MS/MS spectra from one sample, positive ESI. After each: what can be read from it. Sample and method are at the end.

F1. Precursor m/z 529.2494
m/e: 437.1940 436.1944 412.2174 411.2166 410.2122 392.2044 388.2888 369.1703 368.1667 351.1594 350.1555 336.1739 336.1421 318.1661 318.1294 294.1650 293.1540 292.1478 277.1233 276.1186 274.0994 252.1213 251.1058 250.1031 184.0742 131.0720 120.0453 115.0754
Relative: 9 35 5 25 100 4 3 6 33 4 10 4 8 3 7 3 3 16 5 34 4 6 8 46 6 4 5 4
Likely COC(=O)CC(O)CCn1c(-c2ccc(F)cc2)c(-c2ccccc2)c(C(=O)Nc2ccccc2)c1C(C)C (C32H33FN2O4, [M+H]+). Class: Pyrroles. Eluted at 391 s.
Peak assignments: 437.1940 C30H26FO2+ (loss of C2H8N2O2); 392.2044 C25H27FNO2+; 276.1186 C19H15FN+; 250.1031 C17H13FN+
Structure candidates for C32H33FN2O4 [M+H]+, most likely first: COC(=O)CC(O)CCn1c(-c2ccc(F)cc2)c(-c2ccccc2)c(C(=O)Nc2ccccc2)c1C(C)C 0.76; none of these 0.24

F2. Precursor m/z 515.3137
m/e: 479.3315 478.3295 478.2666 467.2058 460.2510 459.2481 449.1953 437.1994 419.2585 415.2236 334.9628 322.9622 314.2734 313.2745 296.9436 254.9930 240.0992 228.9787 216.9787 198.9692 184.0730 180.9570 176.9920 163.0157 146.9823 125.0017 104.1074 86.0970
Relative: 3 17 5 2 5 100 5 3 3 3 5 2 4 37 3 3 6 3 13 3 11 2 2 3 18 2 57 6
Low-mass fragments fit 104.1074 C5H14NO+, 86.0970 C5H12N+. Often a marker: 104.1074 (choline); isomers are possible. No formula scored well. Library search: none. Eluted at 394 s.

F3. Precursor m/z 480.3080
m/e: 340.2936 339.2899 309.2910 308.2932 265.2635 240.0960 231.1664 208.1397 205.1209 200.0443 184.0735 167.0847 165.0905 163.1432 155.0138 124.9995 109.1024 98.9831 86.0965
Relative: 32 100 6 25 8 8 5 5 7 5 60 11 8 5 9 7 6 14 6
Ion formula C23H47NO7P+; adduct and structure open. Class: Glycerophospholipids. A better scan would help confirm this. Eluted at 396 s.
Peak assignments: 339.2899 C21H39O3+; 184.0735 C5H15NO4P+; 165.0905 C10H13O2+; 124.9995 C2H6O4P+; 86.0965 C5H12N+

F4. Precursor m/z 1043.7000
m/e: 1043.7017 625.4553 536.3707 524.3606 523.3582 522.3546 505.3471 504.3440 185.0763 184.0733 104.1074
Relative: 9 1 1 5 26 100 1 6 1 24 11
Ion formula C52H105N2O14P2+; adduct and structure open. Much of the strong signal is not assigned to this ion. Eluted at 404 s.

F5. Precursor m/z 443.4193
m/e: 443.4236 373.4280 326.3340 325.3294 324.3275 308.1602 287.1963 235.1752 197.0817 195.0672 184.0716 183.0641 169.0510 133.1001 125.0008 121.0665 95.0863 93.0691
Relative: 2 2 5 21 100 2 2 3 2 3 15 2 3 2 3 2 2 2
Tentative composition C26H55N2O3+. Class: Fatty Acyls. Eluted at 406 s.
Peak assignments: 443.4236 precursor; 324.3275 C21H42NO+
Structure candidates for C26H55N2O3 [M]+, most likely first: CCCCCCCCCCCCCCCCCC(=O)NCCC[N+](C)(C)CC(O)CO 0.49; none of these 0.51

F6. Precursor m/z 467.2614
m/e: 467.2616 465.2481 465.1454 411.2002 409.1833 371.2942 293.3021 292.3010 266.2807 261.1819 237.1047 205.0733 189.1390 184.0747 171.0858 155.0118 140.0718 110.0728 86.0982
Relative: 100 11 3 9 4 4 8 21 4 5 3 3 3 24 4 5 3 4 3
Neutral losses: C4H8 to 411.2002. Low-mass fragments fit 140.0718 C7H10NO2+. No formula scored well. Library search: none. Eluted at 410 s.

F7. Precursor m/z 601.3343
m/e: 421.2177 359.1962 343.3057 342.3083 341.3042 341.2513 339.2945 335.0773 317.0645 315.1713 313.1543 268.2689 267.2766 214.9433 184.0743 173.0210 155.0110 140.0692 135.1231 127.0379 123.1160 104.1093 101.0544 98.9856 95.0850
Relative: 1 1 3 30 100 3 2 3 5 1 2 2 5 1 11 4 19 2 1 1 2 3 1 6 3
Likely the lipid LPI 18:0 (C27H53O12P, [M+H]+). A better scan would help confirm this. Eluted at 415 s.
Peak assignments: 341.3042 C21H41O3+; 184.0743 C9H12O4+•; 155.0110 C3H8O5P+

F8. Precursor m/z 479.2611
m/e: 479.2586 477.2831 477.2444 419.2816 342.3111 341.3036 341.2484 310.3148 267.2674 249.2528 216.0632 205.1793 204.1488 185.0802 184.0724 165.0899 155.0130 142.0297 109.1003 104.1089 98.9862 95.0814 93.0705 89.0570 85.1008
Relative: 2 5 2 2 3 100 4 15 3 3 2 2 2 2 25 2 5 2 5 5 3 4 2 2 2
Ion formula C24H40NaO8+; adduct and structure open. Another ion of the same compound would help confirm this. Much of the strong signal is not assigned to this ion. Eluted at 421 s.

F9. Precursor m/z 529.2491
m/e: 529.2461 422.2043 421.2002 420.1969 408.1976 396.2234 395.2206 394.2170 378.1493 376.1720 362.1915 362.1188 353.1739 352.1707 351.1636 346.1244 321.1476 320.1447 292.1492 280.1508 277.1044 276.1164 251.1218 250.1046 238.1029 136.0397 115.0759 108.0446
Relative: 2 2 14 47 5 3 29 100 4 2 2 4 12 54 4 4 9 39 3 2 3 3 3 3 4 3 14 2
C32H34FN2O4+; most likely C32H33FN2O4 as [M+H]+. No structure assigned. Class: Pyrroles. Eluted at 422 s.
Peak assignments: 529.2461 precursor; 346.1244 C22H17FNO2+; 238.1029 C16H13FN+; 115.0759 C6H11O2+
Structure candidates for C32H33FN2O4 [M+H]+, most likely first: COC(=O)CCCCn1c(-c2ccc(F)cc2)c(-c2ccccc2)c(C(=O)Nc2ccc(O)cc2)c1C(C)C (in silico) 0.11; COC(=O)CCCCn1c(-c2ccc(F)cc2)c(-c2ccccc2)c(C(=O)Nc2ccccc2O)c1C(C)C (in silico) 0.04; none of these 0.85

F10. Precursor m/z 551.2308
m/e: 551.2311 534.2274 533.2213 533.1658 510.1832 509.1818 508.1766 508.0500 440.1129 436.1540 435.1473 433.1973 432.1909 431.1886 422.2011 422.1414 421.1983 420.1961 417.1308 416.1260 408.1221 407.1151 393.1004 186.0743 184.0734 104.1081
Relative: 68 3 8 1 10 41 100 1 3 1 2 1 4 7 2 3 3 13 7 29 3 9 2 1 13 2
C32H33FN2NaO4+; most likely C32H33FN2O4 as [M+Na]+. No structure assigned. Class: Pyrroles. Another ion of the same compound would help confirm this. Eluted at 422 s.
Peak assignments: 551.2311 precursor; 533.2213 C32H31FN2NaO3+ (loss of H2O); 508.1766 C29H26FN2NaO4+•; 407.1151 C24H17FN2NaO2+; 184.0734 C10H11NNaO+

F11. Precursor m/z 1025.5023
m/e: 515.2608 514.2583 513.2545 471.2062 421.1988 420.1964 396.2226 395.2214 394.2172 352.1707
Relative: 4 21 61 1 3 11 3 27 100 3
C64H67F2N4O6+; most likely C32H33FN2O3 as [2M+H]+. No structure assigned. Class: Pyrroles. Another ion of the same compound would help confirm this. Eluted at 431 s.

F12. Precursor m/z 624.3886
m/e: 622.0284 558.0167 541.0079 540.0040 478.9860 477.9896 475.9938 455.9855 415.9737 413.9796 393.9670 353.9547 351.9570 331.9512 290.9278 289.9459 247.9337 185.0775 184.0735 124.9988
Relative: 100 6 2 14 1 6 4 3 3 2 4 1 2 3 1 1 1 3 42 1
Tentative composition C30H59NO10P+. Much of the strong signal is not assigned to this ion. Eluted at 434 s.

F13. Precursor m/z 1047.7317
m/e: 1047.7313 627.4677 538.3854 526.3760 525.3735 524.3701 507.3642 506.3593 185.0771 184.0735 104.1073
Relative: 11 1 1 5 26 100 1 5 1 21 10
Ion formula C52H109N2O14P2+; adduct and structure open. Much of the strong signal is not assigned to this ion. Eluted at 435 s.

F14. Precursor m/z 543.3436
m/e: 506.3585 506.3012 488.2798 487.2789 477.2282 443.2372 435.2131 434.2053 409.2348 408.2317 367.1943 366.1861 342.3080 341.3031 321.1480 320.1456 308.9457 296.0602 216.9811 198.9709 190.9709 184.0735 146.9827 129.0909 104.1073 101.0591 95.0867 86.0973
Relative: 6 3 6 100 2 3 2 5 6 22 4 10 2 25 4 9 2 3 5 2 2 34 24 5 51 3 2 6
Low-mass fragments fit 104.1073 C5H14NO+, 86.0973 C5H12N+. Often a marker: 104.1073 (choline); isomers are possible. No formula scored well. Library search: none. Eluted at 436 s.

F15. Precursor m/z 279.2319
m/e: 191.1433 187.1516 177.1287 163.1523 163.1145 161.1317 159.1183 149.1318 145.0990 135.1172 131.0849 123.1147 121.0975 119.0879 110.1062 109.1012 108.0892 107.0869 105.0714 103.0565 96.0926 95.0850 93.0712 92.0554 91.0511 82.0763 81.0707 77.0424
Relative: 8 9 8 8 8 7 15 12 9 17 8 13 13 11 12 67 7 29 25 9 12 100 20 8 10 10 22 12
Tentatively the lipid FA 18:3 (C18H30O2, [M+H]+). A better scan would help confirm this. Eluted at 451 s.
Peak assignments: 191.1433 C13H19O+ (loss of C5H12O); 177.1287 C12H17O+; 149.1318 C11H17+; 135.1172 C10H15+; 131.0849 C10H11+; 109.1012 C8H13+; 95.0850 C7H11+; 81.0707 C6H9+

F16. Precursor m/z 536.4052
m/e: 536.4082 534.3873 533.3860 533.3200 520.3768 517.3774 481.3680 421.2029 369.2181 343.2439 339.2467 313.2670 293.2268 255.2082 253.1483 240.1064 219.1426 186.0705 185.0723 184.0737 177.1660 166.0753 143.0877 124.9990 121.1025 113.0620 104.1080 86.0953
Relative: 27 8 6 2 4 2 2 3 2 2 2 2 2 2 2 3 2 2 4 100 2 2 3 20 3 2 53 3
Tentatively the lipid LPC O-20:1 (C28H58NO6P, [M+H]+). Eluted at 459 s.
Peak assignments: 536.4082 precursor; 184.0737 C5H15NO4P+; 104.1080 C5H14NO+

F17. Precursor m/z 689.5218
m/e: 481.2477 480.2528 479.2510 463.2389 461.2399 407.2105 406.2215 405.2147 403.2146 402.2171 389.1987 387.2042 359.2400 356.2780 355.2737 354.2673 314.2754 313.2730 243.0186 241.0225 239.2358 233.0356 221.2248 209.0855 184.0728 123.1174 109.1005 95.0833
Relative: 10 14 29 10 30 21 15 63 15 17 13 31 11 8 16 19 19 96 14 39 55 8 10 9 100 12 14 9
Tentative composition C37H74N2O7P+. A better scan would help confirm this. Eluted at 468 s.
Peak assignments: 405.2147 C18H34N2O6P+; 403.2146 C19H34NO6P+•; 402.2171 C20H35O6P+•; 389.1987 C18H32NO6P+•; 313.2730 C19H37O3+; 241.0225 C5H10N2O7P+; 184.0728 C5H15NO4P+; 123.1174 C9H15+; 109.1005 C8H13+

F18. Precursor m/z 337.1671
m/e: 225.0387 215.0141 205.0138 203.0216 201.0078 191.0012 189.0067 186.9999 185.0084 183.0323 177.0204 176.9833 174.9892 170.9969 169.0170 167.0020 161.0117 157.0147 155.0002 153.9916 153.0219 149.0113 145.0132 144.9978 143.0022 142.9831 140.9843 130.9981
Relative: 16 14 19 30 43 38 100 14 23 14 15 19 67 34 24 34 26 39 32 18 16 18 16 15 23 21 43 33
Reads as metal adduct ion. Eluted at 474 s.

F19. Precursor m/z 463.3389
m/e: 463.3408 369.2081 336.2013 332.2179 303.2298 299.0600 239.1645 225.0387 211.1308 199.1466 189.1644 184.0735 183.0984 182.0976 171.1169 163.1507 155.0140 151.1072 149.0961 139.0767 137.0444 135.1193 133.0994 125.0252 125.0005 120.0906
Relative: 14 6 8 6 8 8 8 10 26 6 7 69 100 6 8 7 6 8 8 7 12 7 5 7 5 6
Low-mass fragments fit 171.1169 C13H15+, 151.1072 C5H15N2O3+. No formula scored well. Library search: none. Eluted at 478 s.

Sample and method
Organism or sample type: Homo sapiens
Acquired on: maXis
Material: plasma
Study: S aureus infection biomarkers
Accession: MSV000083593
